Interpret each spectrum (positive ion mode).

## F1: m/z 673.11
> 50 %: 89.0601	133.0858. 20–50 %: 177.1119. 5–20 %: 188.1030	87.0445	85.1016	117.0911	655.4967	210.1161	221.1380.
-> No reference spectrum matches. No formula scored well. Small ions: 117.0911 C6H13O2+, 89.0601 C4H9O2+, 87.0445 C4H7O2+, 85.1016 C6H13+. Possible markers: 89.0601 (polyethylene glycol unit). Eluted at 480 s.

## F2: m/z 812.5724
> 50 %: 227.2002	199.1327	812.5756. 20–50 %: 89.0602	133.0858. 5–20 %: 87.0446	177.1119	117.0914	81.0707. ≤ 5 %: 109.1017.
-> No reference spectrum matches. No formula scored well. Small ions: 117.0914 C6H13O2+, 89.0602 C4H9O2+, 87.0446 C4H7O2+. Possible markers: 89.0602 (polyethylene glycol unit). Eluted at 482 s.

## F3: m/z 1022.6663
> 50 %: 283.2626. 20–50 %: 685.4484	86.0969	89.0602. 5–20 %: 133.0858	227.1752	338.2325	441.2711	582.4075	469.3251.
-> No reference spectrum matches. No formula scored well. Small ions: 89.0602 C4H9O2+, 86.0969 C5H12N+. Possible markers: 89.0602 (polyethylene glycol unit), 86.0969 (leucine or isoleucine immonium). Eluted at 487 s.

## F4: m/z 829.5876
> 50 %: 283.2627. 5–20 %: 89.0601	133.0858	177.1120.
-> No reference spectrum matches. No formula scored well. Small ions: 89.0601 C4H9O2+. Eluted at 489 s.

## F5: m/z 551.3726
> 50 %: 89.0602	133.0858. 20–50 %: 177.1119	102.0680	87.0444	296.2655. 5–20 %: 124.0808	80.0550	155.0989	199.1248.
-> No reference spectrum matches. No formula scored well. Small ions: 89.0602 C4H9O2+, 87.0444 C4H7O2+. Possible markers: 89.0602 (polyethylene glycol unit). Eluted at 491 s.

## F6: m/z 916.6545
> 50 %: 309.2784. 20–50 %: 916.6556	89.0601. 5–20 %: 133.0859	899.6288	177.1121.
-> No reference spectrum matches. No formula scored well. Small ions: 89.0601 C4H9O2+. Possible markers: 89.0601 (polyethylene glycol unit). Eluted at 495 s.

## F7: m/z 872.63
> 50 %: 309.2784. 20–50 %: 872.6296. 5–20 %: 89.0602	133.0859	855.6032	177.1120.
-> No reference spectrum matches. No formula scored well. Small ions: 89.0602 C4H9O2+. Possible markers: 89.0602 (polyethylene glycol unit). Eluted at 495 s.

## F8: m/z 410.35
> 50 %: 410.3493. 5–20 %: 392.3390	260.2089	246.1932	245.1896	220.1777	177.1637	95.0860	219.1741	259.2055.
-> The ion is C29H45O+. The selected precursor is its M+1 isotope peak. Eluted at 496 s.

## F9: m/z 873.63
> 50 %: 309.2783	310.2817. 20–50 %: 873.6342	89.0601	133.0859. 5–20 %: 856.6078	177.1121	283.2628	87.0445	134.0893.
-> C44H90NO15+; most likely C44H86O15 as [M+NH4]+. No structure assigned. The selected precursor is its M+1 isotope peak. Confidence 0.78. Eluted at 498 s.

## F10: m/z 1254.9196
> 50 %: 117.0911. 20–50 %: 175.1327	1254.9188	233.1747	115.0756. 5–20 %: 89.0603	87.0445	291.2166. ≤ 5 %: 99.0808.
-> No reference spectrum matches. No formula scored well. Small ions: 117.0911 C6H13O2+, 115.0756 C6H11O2+, 89.0603 C4H9O2+, 87.0445 C4H7O2+. Eluted at 503 s.

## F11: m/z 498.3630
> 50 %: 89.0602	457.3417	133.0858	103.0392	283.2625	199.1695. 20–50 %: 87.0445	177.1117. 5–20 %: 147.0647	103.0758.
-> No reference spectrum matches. No formula scored well. Small ions: 103.0758 C5H11O2+, 103.0392 C4H7O3+, 89.0602 C4H9O2+, 87.0445 C4H7O2+. Possible markers: 89.0602 (polyethylene glycol unit). Eluted at 507 s.

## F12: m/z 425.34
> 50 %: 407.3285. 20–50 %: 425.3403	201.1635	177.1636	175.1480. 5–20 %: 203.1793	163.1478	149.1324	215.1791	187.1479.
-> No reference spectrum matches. No formula scored well. Small ions: 163.1478 C12H19+, 149.1324 C11H17+. Eluted at 507 s.

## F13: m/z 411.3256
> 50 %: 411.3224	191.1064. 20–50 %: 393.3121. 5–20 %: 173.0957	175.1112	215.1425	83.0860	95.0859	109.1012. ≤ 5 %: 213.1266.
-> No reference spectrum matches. No formula scored well. Small ions: 109.1012 C8H13+, 95.0859 C7H11+, 83.0860 C6H11+. Eluted at 509 s.

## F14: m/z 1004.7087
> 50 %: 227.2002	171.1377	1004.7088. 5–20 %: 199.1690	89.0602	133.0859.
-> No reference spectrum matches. No formula scored well. Small ions: 171.1377 C10H19O2+, 89.0602 C4H9O2+. Eluted at 509 s.

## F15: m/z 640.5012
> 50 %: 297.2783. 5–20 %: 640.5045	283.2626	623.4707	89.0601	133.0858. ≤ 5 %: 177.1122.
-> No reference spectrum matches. No formula scored well. Small ions: 89.0601 C4H9O2+. Eluted at 513 s.

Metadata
Organism: Homo sapiens
Acquired on: Q Exactive
Method: Q Exactive
Material: feces
Dataset: AMG SeedGrant
